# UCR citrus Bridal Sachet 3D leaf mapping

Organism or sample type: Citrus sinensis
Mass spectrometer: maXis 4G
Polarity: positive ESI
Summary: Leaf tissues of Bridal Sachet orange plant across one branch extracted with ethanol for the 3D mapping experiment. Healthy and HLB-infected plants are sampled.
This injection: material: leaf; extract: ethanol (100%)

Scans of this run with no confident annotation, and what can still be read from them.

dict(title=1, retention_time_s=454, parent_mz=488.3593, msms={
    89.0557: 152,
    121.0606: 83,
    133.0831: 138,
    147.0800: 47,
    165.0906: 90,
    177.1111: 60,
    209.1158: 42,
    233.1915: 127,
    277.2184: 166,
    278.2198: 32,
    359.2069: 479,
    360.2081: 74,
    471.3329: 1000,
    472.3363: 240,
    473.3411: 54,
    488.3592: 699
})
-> Likely CC(C)(C)CC(C)(C)c1ccc(OCCOCCOCCOCCOCCOCCO)cc1 (C26H46O7, [M+NH4]+). Likely class: Benzene and substituted derivatives.
Annotated peaks: 488.3592 C26H50NO7+ precursor; 471.3329 C26H47O7+ (loss of NH3); 359.2069 C18H31O7+; 209.1158 C12H17O3+; 165.0906 C10H13O2+; 147.0800 C10H11O+
Chance of each structure for C26H46O7 [M+NH4]+: CC(C)(C)CC(C)(C)c1ccc(OCCOCCOCCOCCOCCOCCO)cc1: 0.76; none of these: 0.24

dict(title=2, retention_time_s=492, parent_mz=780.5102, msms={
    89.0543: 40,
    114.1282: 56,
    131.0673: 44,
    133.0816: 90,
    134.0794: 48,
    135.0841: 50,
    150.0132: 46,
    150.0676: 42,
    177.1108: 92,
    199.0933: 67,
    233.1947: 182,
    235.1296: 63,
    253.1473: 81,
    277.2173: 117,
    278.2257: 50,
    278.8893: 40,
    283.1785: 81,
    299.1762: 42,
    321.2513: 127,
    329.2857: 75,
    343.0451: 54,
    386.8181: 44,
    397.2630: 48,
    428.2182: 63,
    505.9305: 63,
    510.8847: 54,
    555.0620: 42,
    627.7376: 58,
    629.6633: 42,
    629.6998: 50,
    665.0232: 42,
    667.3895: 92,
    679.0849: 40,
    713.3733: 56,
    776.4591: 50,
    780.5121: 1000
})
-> Small ions: 134.0794 C5H12NO3+, 114.1282 C7H16N+.

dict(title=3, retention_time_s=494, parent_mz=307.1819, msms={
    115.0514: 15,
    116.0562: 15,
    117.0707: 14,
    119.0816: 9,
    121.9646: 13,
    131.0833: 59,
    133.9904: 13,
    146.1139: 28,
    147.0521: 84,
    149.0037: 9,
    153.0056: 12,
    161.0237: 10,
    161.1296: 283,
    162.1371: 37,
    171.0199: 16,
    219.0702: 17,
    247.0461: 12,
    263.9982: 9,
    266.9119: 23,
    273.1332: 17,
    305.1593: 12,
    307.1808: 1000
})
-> Composition C20H23N2O+; not identified further. A better scan would help confirm this.

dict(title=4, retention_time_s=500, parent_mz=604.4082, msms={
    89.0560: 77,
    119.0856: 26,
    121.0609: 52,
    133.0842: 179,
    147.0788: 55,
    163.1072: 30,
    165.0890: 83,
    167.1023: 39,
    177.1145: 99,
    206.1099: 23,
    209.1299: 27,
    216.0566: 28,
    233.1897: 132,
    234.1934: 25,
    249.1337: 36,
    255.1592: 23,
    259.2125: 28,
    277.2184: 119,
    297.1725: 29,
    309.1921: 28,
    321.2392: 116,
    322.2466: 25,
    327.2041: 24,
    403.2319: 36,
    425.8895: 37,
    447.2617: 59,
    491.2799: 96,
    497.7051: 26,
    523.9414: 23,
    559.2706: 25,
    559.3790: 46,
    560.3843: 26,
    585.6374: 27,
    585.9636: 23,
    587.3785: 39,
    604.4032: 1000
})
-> Best ion formula, uncertain: C28H62NO10S+. This spectrum alone may not be enough to confirm it.
Annotated peaks: 604.4032 C28H62NO10S+ precursor; 587.3785 C28H59O10S+ (loss of NH3); 321.2392 C20H33O3+; 297.1725 C13H29O5S+; 277.2184 C15H33O2S+; 255.1592 C14H23O4+; 249.1337 C11H21O6+; 209.1299 C16H17+; 165.0890 C10H13O2+; 147.0788 C10H11O+; 119.0856 C9H11+

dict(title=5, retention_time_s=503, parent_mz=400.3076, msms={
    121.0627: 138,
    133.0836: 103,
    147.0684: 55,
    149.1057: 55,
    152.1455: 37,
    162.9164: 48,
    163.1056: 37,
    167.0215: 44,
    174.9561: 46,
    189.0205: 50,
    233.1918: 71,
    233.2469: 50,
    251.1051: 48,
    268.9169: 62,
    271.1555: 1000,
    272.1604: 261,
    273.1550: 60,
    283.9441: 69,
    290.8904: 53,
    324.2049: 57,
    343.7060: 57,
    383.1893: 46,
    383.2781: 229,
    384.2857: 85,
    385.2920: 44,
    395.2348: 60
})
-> Tentatively Triton X-45(n=4), CC(C)(C)CC(C)(C)c1ccc(OCCOCCOCCOCCO)cc1 (C22H38O5, [M+NH4]+). Likely class: Benzene and substituted derivatives. A better scan would help confirm this.
Annotated peaks: 383.2781 C22H39O5+ (loss of NH3); 271.1555 C14H23O5+
Chance of each structure for C22H38O5 [M+NH4]+: Triton X-45(n=4), CC(C)(C)CC(C)(C)c1ccc(OCCOCCOCCOCCO)cc1: 0.52; none of these: 0.48

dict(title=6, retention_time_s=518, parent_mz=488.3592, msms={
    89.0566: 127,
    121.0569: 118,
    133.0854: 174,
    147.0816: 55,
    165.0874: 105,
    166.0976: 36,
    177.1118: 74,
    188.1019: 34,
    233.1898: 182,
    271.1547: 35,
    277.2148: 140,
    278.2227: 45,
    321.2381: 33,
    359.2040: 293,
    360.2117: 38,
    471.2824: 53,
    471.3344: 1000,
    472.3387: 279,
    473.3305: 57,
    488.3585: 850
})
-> Likely CC(C)(C)CC(C)(C)c1ccc(OCCOCCOCCOCCOCCOCCO)cc1 (C26H46O7, [M+NH4]+). Likely class: Benzene and substituted derivatives.
Annotated peaks: 488.3585 C26H50NO7+ precursor; 471.3344 C26H47O7+ (loss of NH3); 359.2040 C18H31O7+
Chance of each structure for C26H46O7 [M+NH4]+: CC(C)(C)CC(C)(C)c1ccc(OCCOCCOCCOCCOCCOCCO)cc1: 0.74; none of these: 0.26

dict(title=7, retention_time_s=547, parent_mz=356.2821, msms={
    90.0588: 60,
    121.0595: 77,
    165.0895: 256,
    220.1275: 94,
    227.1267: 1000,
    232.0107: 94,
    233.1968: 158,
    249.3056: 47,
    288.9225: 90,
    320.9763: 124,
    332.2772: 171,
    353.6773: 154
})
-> Best ion formula, uncertain: C20H38NO4+. A better scan would help confirm this.
Annotated peaks: 227.1267 C12H19O4+; 165.0895 C10H13O2+

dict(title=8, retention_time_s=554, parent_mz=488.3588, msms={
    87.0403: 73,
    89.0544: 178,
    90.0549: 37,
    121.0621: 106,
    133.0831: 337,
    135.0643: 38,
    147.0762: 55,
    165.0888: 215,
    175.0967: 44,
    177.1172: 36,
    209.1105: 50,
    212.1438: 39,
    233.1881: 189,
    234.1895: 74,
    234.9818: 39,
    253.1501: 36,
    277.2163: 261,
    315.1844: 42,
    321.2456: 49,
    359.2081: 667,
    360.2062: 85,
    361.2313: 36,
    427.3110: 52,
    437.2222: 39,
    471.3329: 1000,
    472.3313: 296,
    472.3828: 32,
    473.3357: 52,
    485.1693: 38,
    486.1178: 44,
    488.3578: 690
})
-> Ion C26H50NO7+, likely [M+NH4]+ of C26H46O7; structure open. Likely class: Benzene and substituted derivatives. A better scan would help confirm this.
Annotated peaks: 488.3578 C26H50NO7+ precursor; 471.3329 C26H47O7+ (loss of NH3); 359.2081 C18H31O7+; 175.0967 C8H15O4+; 165.0888 C10H13O2+
Chance of each structure for C26H46O7 [M+NH4]+: CC(C)(C)CC(C)(C)c1ccc(OCCOCCOCCOCCOCCOCCO)cc1: 0.47; none of these: 0.53

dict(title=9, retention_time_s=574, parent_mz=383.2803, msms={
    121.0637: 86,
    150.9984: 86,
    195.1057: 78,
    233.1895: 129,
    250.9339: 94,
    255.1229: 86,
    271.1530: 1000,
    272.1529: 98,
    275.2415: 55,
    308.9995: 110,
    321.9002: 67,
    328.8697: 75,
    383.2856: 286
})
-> Tentatively Triton X-45(n=4), CC(C)(C)CC(C)(C)c1ccc(OCCOCCOCCOCCO)cc1 (C22H38O5, [M+H]+). Likely class: Benzene and substituted derivatives. A better scan would help confirm this.
Annotated peaks: 271.1530 C14H23O5+; 255.1229 C13H19O5+
Chance of each structure for C22H38O5 [M+H]+: Triton X-45(n=4), CC(C)(C)CC(C)(C)c1ccc(OCCOCCOCCOCCO)cc1: 0.61; none of these: 0.39

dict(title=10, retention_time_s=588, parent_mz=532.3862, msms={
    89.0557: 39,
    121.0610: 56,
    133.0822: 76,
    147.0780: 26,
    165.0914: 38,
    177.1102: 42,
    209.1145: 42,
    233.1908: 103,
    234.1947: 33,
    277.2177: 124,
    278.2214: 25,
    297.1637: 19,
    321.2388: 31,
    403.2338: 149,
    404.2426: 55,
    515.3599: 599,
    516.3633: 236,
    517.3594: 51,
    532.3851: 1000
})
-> Likely CC(C)(C)CC(C)(C)c1ccc(OCCOCCOCCOCCOCCOCCOCCO)cc1 (C28H50O8, [M+NH4]+). Likely class: Benzene and substituted derivatives.
Annotated peaks: 532.3851 C28H54NO8+ precursor; 515.3599 C28H51O8+ (loss of NH3); 403.2338 C20H35O8+; 277.2177 C18H29O2+; 209.1145 C12H17O3+; 165.0914 C10H13O2+
Chance of each structure for C28H50O8 [M+NH4]+: CC(C)(C)CC(C)(C)c1ccc(OCCOCCOCCOCCOCCOCCOCCO)cc1: 0.76; CCCCCC(C)(C)c1ccc(OCCOCCOCCOCCOCCOCCOCCO)cc1: 0.04; none of these: 0.20

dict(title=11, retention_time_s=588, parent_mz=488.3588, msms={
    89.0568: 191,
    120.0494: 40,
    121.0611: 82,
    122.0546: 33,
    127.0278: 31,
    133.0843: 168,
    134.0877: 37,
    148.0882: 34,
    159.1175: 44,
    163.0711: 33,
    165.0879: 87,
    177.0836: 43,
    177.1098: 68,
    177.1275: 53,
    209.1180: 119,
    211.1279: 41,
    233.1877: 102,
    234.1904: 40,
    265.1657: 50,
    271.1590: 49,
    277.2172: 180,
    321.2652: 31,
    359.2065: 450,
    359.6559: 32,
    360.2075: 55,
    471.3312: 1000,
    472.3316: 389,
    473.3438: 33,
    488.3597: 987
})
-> Likely CC(C)(C)CC(C)(C)c1ccc(OCCOCCOCCOCCOCCOCCO)cc1 (C26H46O7, [M+NH4]+). Likely class: Benzene and substituted derivatives.
Annotated peaks: 488.3597 C26H50NO7+ precursor; 471.3312 C26H47O7+ (loss of NH3); 359.2065 C18H31O7+; 209.1180 C12H17O3+; 177.1275 C12H17O+; 159.1175 C12H15+
Chance of each structure for C26H46O7 [M+NH4]+: CC(C)(C)CC(C)(C)c1ccc(OCCOCCOCCOCCOCCOCCO)cc1: 0.74; none of these: 0.26

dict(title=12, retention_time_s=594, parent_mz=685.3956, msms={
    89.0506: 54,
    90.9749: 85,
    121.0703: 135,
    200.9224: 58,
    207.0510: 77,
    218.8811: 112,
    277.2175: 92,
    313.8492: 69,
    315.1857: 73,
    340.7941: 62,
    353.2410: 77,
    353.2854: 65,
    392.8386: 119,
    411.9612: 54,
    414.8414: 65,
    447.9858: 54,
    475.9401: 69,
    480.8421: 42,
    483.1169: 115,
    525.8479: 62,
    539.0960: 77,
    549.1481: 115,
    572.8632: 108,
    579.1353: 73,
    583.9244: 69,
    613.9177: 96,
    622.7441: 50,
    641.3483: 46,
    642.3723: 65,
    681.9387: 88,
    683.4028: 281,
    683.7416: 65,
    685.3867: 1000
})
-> Best ion formula, uncertain: C34H62KO11+. Another ion of the same compound would help confirm this.

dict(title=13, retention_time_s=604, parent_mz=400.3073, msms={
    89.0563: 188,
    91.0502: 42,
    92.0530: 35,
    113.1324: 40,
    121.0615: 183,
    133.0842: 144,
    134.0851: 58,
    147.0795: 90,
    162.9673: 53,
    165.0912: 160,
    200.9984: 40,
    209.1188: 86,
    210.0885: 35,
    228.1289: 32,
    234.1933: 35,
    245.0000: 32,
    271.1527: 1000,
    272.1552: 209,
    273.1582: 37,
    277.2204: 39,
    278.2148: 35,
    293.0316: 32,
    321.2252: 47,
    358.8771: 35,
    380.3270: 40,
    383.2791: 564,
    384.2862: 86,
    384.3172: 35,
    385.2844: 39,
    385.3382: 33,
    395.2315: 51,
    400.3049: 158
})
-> Tentatively Triton X-45(n=4), CC(C)(C)CC(C)(C)c1ccc(OCCOCCOCCOCCO)cc1 (C22H38O5, [M+NH4]+). Likely class: Benzene and substituted derivatives.
Annotated peaks: 400.3049 C22H42NO5+ precursor; 383.2791 C22H39O5+ (loss of NH3); 271.1527 C14H23O5+; 165.0912 C10H13O2+; 147.0795 C10H11O+; 113.1324 C8H17+
Chance of each structure for C22H38O5 [M+NH4]+: Triton X-45(n=4), CC(C)(C)CC(C)(C)c1ccc(OCCOCCOCCOCCO)cc1: 0.65; CCCCCC(C)(C)c1ccc(OCCOCCOCCOCCO)cc1: 0.03; none of these: 0.32

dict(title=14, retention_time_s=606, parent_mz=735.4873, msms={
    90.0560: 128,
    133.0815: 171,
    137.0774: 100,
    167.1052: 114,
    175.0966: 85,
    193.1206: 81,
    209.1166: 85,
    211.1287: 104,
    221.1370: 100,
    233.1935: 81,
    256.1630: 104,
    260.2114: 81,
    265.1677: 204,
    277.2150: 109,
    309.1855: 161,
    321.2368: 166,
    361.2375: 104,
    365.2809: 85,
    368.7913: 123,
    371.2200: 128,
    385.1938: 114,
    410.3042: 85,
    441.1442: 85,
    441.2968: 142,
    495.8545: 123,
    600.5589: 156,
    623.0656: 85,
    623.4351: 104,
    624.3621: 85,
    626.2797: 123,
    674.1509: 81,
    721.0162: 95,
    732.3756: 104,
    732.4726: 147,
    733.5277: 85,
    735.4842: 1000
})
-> Best ion formula, uncertain: C38H71O13+. A better scan would help confirm this.

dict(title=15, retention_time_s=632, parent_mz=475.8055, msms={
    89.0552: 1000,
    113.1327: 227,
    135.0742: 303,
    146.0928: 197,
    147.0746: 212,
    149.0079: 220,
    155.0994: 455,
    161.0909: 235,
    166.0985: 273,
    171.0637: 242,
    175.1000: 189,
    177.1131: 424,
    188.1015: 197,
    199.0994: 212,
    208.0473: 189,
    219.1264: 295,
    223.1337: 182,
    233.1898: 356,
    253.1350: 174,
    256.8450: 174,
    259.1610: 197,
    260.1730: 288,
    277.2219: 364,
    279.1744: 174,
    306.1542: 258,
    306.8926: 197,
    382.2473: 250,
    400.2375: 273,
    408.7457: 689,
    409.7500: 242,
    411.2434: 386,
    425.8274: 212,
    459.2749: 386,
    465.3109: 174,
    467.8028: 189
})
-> Small ions: 147.0746 C5H11N2O3+, 113.1327 C8H17+.
